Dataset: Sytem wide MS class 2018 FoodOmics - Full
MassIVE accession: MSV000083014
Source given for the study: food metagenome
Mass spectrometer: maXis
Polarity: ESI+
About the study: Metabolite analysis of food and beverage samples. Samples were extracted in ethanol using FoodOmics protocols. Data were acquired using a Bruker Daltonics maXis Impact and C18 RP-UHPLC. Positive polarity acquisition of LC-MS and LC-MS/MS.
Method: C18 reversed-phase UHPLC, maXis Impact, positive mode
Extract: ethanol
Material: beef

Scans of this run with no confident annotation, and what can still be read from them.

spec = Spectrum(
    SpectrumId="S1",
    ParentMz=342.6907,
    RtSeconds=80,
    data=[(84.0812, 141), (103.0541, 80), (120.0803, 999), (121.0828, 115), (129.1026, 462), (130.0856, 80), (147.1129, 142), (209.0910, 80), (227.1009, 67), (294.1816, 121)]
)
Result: Low-mass fragments fit 129.1026 C6H13N2O+, 120.0803 C8H10N+, 103.0541 C8H7+, 84.0812 C5H10N+. Commonly read as 120.0803 (phenylalanine immonium), though other structures fit. No confident formula. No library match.

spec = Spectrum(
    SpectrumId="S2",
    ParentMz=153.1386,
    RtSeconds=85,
    data=[(97.0780, 52), (107.0493, 164), (123.0911, 999, "C7H11N2+"), (124.0973, 293), (153.1389, 219, "C9H17N2+ precursor")]
)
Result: Ion formula probably C9H17N2+. The call may need more than this one scan.

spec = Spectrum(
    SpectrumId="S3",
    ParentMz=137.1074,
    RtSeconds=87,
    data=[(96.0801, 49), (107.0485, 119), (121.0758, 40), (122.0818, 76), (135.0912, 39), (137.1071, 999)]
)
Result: The ion is C8H13N2+.

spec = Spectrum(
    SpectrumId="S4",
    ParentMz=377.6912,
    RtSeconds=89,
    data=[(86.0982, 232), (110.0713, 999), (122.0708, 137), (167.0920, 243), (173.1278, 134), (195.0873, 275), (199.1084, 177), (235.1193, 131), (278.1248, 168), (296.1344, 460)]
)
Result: Low-mass fragments fit 122.0708 C6H8N3+, 110.0713 C5H8N3+. Commonly read as 110.0713 (histidine immonium), though other structures fit. No confident formula. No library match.

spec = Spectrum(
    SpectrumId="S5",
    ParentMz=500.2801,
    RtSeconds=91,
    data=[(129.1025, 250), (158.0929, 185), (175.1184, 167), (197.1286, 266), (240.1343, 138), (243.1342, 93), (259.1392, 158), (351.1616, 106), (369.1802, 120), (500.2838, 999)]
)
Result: Low-mass fragments fit 129.1025 C6H13N2O+. No confident formula. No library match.

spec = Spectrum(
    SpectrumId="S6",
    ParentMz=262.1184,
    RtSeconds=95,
    data=[(118.0658, 239, "C8H8N+"), (120.0783, 143), (130.0649, 266, "C9H8N+"), (132.0805, 312, "C9H10N+"), (143.0713, 121, "C7H11O3+"), (144.0803, 376, "C10H10N+"), (146.0596, 906, "C9H8NO+"), (159.0916, 343, "C10H11N2+"), (170.0607, 200, "C11H8NO+"), (188.0704, 999, "C11H10NO2+")]
)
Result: [M+H]+ of C13H15N3O3; probably Glycyl-tryptophan, NCC(=O)NC(Cc1c[nH]c2ccccc12)C(=O)O or a near isomer. Class: Carboxylic acids and derivatives.
Structure candidates for C13H15N3O3 [M+H]+, most likely first: Glycyl-tryptophan, NCC(=O)NC(Cc1c[nH]c2ccccc12)C(=O)O, p=0.71; something else, p=0.29

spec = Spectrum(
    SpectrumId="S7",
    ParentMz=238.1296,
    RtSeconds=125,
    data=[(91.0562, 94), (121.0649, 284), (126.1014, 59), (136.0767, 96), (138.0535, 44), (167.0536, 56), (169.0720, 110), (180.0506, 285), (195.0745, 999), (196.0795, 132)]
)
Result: No confident formula. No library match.

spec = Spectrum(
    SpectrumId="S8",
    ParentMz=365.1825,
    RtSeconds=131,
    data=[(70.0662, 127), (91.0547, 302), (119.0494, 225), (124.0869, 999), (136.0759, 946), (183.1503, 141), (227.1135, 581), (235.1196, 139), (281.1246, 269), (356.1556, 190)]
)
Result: Low-mass fragments fit 136.0759 C8H10NO+, 124.0869 C6H10N3+, 91.0547 C7H7+. Commonly read as 136.0759 (tyrosine immonium), 91.0547 (benzyl or tropylium), though other structures fit. Candidate ion formulas, none certain: C17H25N4O5+ (78% of fragment height). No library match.

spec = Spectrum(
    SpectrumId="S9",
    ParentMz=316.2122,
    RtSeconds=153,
    data=[(81.0716, 123), (84.0810, 137, "C5H10N+"), (102.0915, 999, "C5H12NO+"), (115.0385, 176, "C5H7O3+"), (123.1168, 311, "C9H15+"), (124.0875, 309), (128.1071, 160, "C7H14NO+"), (129.1019, 172), (170.0941, 155), (316.2128, 274, "C16H30NO5+ precursor")]
)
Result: Ion C16H30NO5+, likely [M+H]+ of C16H29NO5; structure open.
Structure candidates for C16H29NO5 [M+H]+, most likely first: COC(=O)CCC(=O)OCCN1C(C)(C)CC(O)CC1(C)C, p=0.11; CC1(C)CC(OC(=O)CCCC(=O)O)CC(C)(C)N1CCO (in silico), p=0.03; COC(=O)CCC(=O)OC1CC(C)(C)N(CCO)C(C)(C)C1 (in silico), p=0.03; something else, p=0.83

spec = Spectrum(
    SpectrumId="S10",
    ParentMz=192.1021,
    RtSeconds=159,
    data=[(107.0733, 86, "C7H9N+•"), (108.0801, 238, "C7H10N+"), (122.0602, 139, "C7H8NO+"), (134.0592, 410), (150.0916, 689, "C9H12NO+"), (151.0940, 59), (164.0705, 62, "C9H10NO2+"), (174.0951, 77), (181.0741, 341), (192.1020, 999, "C11H14NO2+ precursor")]
)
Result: The ion is C11H14NO2+. A better scan would help confirm this.

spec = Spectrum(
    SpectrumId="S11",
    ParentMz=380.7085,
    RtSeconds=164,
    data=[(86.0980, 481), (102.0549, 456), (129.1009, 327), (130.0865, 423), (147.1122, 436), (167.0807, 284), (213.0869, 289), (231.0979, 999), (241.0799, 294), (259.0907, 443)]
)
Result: Low-mass fragments fit 130.0865 C6H12NO2+, 102.0549 C4H8NO2+. No confident formula. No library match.

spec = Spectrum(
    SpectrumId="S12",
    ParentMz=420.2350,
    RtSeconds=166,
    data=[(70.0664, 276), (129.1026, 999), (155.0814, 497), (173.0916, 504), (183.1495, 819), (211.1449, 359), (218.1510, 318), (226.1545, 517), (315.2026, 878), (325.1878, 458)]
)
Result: Low-mass fragments fit 173.0916 C7H13N2O3+, 129.1026 C6H13N2O+. No confident formula. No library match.

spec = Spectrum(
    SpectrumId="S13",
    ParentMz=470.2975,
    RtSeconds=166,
    data=[(86.0971, 309, "C5H12N+"), (129.1022, 325, "C6H13N2O+"), (130.0863, 317, "C6H12NO2+"), (147.1129, 780, "C6H15N2O2+"), (183.1132, 369, "C9H15N2O2+"), (211.1085, 71, "C10H15N2O3+"), (244.1281, 95), (260.1976, 316, "C12H26N3O3+"), (270.1258, 75), (470.2974, 999, "C22H40N5O6+ precursor")]
)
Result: Ion formula probably C22H40N5O6+.

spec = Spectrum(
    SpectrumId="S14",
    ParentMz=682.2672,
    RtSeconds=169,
    data=[(120.0806, 999, "C8H10N+"), (203.0669, 291), (205.0863, 543, "C12H13O3+"), (276.1323, 227), (348.1190, 208, "C16H18N3O6+"), (350.1353, 255), (391.1613, 381), (407.1586, 393), (478.1940, 367), (682.2672, 217, "C28H40N7O13+ precursor")]
)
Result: Ion C28H40N7O13+, likely [M+H]+ of C28H39N7O13; structure open.
Structure candidates for C28H39N7O13 [M+H]+, most likely first: CC(NC(=O)C(CC(=O)O)NC(=O)C(C)NC(=O)CNC(=O)C(Cc1ccccc1)NC(=O)C(CC(=O)O)NC(=O)C(N)CO)C(=O)O (in silico), p=0.15; something else, p=0.85

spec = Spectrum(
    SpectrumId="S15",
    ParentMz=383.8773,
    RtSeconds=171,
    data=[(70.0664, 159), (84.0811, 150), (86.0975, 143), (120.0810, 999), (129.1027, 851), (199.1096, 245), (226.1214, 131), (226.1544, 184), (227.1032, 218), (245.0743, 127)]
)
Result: Low-mass fragments fit 129.1027 C6H13N2O+, 120.0810 C8H10N+, 84.0811 C5H10N+. Commonly read as 120.0810 (phenylalanine immonium), though other structures fit. No confident formula. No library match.

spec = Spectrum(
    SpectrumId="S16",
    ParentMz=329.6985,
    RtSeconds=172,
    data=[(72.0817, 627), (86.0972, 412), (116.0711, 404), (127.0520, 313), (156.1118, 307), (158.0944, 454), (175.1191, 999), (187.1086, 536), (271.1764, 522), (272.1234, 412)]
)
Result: Low-mass fragments fit 116.0711 C5H10NO2+, 86.0972 C5H12N+. Commonly read as 86.0972 (leucine or isoleucine immonium), though other structures fit. No confident formula. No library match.

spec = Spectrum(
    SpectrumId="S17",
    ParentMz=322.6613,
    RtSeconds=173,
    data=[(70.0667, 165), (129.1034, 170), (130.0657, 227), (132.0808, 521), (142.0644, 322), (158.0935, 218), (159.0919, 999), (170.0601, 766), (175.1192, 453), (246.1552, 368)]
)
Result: No confident formula. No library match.

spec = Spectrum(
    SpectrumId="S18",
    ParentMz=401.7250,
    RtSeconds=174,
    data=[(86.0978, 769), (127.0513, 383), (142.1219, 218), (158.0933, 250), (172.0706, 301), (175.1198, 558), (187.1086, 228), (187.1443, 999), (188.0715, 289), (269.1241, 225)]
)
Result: No confident formula. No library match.

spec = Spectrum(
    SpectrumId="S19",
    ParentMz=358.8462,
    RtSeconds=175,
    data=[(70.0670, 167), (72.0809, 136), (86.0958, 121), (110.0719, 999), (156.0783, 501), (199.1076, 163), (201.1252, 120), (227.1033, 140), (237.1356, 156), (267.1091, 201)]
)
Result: Low-mass fragments fit 72.0809 C4H10N+. No confident formula. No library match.

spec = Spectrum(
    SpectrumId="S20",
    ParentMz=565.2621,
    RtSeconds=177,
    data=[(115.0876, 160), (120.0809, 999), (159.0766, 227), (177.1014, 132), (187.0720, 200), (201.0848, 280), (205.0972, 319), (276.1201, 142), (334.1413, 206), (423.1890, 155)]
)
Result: Low-mass fragments fit 159.0766 C6H11N2O3+, 120.0809 C8H10N+. Commonly read as 120.0809 (phenylalanine immonium), though other structures fit. No confident formula. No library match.

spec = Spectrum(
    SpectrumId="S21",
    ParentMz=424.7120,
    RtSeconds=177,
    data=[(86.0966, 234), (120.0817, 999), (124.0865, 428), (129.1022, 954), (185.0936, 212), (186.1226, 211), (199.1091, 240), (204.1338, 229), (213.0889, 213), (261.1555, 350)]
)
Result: Low-mass fragments fit 124.0865 C6H10N3+, 120.0817 C8H10N+, 86.0966 C5H12N+. Commonly read as 120.0817 (phenylalanine immonium), 86.0966 (leucine or isoleucine immonium), though other structures fit. No confident formula. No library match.

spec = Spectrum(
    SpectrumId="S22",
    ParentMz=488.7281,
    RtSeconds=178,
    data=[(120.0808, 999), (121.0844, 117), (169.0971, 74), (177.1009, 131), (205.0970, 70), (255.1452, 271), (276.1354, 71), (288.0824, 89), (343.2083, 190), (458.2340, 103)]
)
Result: Low-mass fragments fit 120.0808 C8H10N+. Commonly read as 120.0808 (phenylalanine immonium), though other structures fit. No confident formula. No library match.

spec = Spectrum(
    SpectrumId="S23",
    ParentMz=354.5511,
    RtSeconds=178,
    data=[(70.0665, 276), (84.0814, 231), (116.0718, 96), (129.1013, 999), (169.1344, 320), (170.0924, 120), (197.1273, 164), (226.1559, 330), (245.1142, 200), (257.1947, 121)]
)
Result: Low-mass fragments fit 84.0814 C5H10N+. Commonly read as 84.0814 (lysine or pipecolate immonium), though other structures fit. No confident formula. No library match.

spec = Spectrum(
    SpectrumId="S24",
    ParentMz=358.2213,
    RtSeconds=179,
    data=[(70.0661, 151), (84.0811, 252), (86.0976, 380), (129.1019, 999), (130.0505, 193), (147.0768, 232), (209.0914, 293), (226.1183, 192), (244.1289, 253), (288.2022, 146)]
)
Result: Low-mass fragments fit 147.0768 C5H11N2O3+, 130.0505 C5H8NO3+, 84.0811 C5H10N+. Commonly read as 84.0811 (lysine or pipecolate immonium), though other structures fit. No confident formula. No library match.

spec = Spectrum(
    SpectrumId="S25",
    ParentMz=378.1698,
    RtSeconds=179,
    data=[(70.0655, 217, "C4H8N+"), (86.0973, 348, "C5H12N+"), (120.0812, 164, "C8H10N+"), (141.1026, 283, "C7H13N2O+"), (156.1026, 308, "C8H14NO2+"), (185.0918, 206, "C8H13N2O3+"), (201.1236, 999, "C9H17N2O3+"), (213.1239, 319, "C10H17N2O3+"), (227.1140, 165), (255.1078, 290)]
)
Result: Ion C15H28N3O6S+, likely [M+H]+ of C15H27N3O6S; structure open. Class: Polypeptides.
Structure candidates for C15H27N3O6S [M+H]+, most likely first: Asp-Leu-Met, CSCCC(NC(=O)C(CC(C)C)NC(=O)C(N)CC(=O)O)C(=O)O, p=0.06; Asp-Ile-Met, CCC(C)C(NC(=O)C(N)CC(=O)O)C(=O)NC(CCSC)C(=O)O, p=0.06; something else, p=0.88

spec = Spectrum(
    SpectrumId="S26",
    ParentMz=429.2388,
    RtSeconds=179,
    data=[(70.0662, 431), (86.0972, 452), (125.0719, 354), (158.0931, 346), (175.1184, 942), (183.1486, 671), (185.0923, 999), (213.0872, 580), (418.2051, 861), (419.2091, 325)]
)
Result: Low-mass fragments fit 125.0719 C6H9N2O+, 86.0972 C5H12N+. Commonly read as 86.0972 (leucine or isoleucine immonium), though other structures fit. No confident formula. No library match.

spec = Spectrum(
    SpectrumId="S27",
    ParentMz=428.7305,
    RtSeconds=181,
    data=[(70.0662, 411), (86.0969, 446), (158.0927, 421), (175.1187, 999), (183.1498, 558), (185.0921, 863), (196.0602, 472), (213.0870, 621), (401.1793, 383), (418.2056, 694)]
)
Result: Low-mass fragments fit 158.0927 C6H12N3O2+, 86.0969 C5H12N+. Commonly read as 86.0969 (leucine or isoleucine immonium), though other structures fit. No confident formula. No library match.

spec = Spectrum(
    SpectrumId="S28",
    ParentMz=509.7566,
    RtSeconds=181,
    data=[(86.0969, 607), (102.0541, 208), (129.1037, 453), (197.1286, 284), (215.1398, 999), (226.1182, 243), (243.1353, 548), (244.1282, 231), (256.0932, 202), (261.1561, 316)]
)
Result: Low-mass fragments fit 86.0969 C5H12N+. Commonly read as 86.0969 (leucine or isoleucine immonium), though other structures fit. No confident formula. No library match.

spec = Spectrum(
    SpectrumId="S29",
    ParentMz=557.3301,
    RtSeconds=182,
    data=[(147.0770, 465, "C5H11N2O3+"), (169.1326, 333), (171.1131, 693, "C8H15N2O2+"), (197.1289, 387, "C10H17N2O2+"), (199.1076, 999, "C9H15N2O3+"), (260.1613, 615, "C11H22N3O4+"), (298.1759, 909, "C14H24N3O4+"), (411.2617, 349, "C20H35N4O5+"), (456.2822, 212, "C21H38N5O6+"), (557.3292, 501, "C25H45N6O8+ precursor")]
)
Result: Ion formula probably C25H45N6O8+. The call may need more than this one scan.

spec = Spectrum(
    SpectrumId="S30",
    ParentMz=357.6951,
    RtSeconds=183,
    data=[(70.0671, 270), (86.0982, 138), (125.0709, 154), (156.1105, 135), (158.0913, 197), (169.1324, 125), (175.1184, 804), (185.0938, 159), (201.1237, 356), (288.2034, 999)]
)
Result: Low-mass fragments fit 125.0709 C6H9N2O+. No confident formula. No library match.

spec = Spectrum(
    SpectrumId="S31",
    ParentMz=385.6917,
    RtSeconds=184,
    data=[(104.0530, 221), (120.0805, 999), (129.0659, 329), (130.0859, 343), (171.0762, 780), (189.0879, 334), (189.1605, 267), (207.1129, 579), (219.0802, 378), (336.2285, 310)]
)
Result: Low-mass fragments fit 171.0762 C7H11N2O3+, 129.0659 C5H9N2O2+, 120.0805 C8H10N+. Commonly read as 120.0805 (phenylalanine immonium), though other structures fit. No confident formula. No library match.

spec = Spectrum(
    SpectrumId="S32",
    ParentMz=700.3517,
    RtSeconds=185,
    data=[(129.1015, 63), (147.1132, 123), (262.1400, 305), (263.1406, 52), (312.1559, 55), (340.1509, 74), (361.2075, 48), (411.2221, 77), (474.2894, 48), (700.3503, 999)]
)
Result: Low-mass fragments fit 147.1132 C6H15N2O2+. No confident formula. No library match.

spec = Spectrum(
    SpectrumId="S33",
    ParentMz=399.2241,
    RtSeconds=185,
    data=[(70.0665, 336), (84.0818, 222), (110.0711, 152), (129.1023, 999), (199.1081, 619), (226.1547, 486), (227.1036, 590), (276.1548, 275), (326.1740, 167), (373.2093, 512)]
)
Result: Low-mass fragments fit 129.1023 C6H13N2O+, 110.0711 C5H8N3+. Commonly read as 110.0711 (histidine immonium), though other structures fit. No confident formula. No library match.

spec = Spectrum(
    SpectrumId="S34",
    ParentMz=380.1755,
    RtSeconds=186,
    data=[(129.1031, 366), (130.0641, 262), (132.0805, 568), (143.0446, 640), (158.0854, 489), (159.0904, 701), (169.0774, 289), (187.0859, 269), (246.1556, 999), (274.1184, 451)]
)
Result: Low-mass fragments fit 143.0446 C5H7N2O3+, 132.0805 C9H10N+, 129.1031 C6H13N2O+. No confident formula. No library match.
